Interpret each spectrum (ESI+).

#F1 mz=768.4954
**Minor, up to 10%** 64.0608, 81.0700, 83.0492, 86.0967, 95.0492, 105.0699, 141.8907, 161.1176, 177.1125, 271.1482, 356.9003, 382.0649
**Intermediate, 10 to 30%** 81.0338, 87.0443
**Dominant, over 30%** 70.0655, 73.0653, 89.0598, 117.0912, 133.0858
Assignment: By mass alone: 161.1176 C8H17O3+, 133.0858 C6H13O3+, 117.0912 C6H13O2+, 105.0699 C8H9+, 95.0492 C6H7O+, 89.0598 C4H9O2+, 87.0443 C4H7O2+, 86.0967 C5H12N+, 83.0492 C5H7O+, 81.0700 C6H9+, 81.0338 C5H5O+, 73.0653 C4H9O+, 70.0655 C4H8N+. Formula: undetermined. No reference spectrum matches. RT 222 s.

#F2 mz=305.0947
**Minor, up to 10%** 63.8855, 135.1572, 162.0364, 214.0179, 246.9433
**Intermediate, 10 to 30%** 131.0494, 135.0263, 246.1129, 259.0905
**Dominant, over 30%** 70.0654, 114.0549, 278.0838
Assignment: Precursor loses HCN to 278.0838, CH2O2 to 259.0905. Tentative formulas, best first: C15H17N2O3S+ (score 0.86, explains 77%). If right, neutral C15H16N2O3S, [M+H]+. Under C15H17N2O3S+: assigned ions: 278.0838 C14H16NO3S+, 259.0905 C14H15N2OS+, 246.1129 C14H16NO3+, 162.0364 C9H8NS+, 135.0263 C8H7S+, 131.0494 C9H7O+, 114.0549 C5H8NO2+, 70.0654 C4H8N+. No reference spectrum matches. RT 234 s.

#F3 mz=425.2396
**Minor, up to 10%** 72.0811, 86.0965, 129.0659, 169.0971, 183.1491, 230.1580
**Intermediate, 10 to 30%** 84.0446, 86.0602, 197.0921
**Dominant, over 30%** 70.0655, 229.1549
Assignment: C20H33N4O6+; most likely C20H32N4O6 as [M+H]+. No structure assigned. RT 173 s.
Peaks:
- 70.0655: C4H8N+
- 84.0446: C4H6NO+
- 86.0602: C4H8NO+
- 169.0971: C8H13N2O2+
- 197.0921: C9H13N2O3+
- 229.1549: C11H21N2O3+

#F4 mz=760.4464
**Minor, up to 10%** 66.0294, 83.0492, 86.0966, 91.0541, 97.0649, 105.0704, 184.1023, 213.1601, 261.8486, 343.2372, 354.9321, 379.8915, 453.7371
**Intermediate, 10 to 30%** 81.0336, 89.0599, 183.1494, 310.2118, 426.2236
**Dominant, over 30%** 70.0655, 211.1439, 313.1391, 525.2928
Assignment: By mass alone: 105.0704 C8H9+, 97.0649 C6H9O+, 91.0541 C7H7+, 89.0599 C4H9O2+, 86.0966 C5H12N+, 83.0492 C5H7O+, 81.0336 C5H5O+, 70.0655 C4H8N+. Formula: undetermined. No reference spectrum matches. RT 223 s.

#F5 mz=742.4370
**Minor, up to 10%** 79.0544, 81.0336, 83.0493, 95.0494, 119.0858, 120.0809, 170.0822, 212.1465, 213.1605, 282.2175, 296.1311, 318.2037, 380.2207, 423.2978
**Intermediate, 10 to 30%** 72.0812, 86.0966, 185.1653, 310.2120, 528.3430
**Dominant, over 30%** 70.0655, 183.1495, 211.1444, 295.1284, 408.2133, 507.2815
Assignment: By mass alone: 86.0966 C5H12N+, 81.0336 C5H5O+, 72.0812 C4H10N+, 70.0655 C4H8N+. Formula: undetermined. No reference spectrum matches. RT 237 s.

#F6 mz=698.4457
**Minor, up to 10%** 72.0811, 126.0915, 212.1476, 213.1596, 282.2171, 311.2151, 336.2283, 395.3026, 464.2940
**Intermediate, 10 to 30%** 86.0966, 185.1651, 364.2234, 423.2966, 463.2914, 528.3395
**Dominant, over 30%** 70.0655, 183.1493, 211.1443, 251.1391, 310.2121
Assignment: C33H60N7O9+; most likely C33H59N7O9 as [M+H]+. No structure assigned. RT 250 s.
Peaks:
- 70.0655: C4H8N+
- 72.0811: C4H10N+
- 86.0966: C5H12N+
- 183.1493: C10H19N2O+
- 185.1651: C10H21N2O+
- 211.1443: C11H19N2O2+
- 213.1596: C11H21N2O2+
- 251.1391: C13H19N2O3+
- 282.2171: C15H28N3O2+
- 310.2121: C16H28N3O3+
- 336.2283: C18H30N3O3+
- 395.3026: C21H39N4O3+
- 528.3395: C25H46N5O7+

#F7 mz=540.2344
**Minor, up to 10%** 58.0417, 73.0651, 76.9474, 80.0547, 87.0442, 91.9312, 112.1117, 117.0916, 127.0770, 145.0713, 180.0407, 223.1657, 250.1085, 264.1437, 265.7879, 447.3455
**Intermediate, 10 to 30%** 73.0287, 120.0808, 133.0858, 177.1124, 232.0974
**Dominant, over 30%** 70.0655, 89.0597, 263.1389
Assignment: By mass alone: 133.0858 C6H13O3+, 120.0808 C8H10N+, 89.0597 C4H9O2+, 87.0442 C4H7O2+, 73.0287 C3H5O2+, 70.0655 C4H8N+. Tentative formulas, best first: C28H34N3O8+ (score 0.14, explains 87%). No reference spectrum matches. RT 239 s.

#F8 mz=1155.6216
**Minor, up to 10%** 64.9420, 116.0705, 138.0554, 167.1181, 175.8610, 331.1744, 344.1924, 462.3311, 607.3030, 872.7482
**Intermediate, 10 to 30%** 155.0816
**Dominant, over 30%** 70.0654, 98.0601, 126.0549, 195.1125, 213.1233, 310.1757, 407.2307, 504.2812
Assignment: By mass alone: 167.1181 C9H15N2O+, 155.0816 C7H11N2O2+, 126.0549 C6H8NO2+, 116.0705 C5H10NO2+, 98.0601 C5H8NO+, 70.0654 C4H8N+. Formula: undetermined. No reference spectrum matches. RT 189 s.

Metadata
Species: Homo sapiens
Mass spectrometer: Q Exactive
Extract: 80% methanol
Time: 19:00 h
Material: saliva
Study: SEED - Saliva Dataset
Keywords: saliva, human, SEED
Accession: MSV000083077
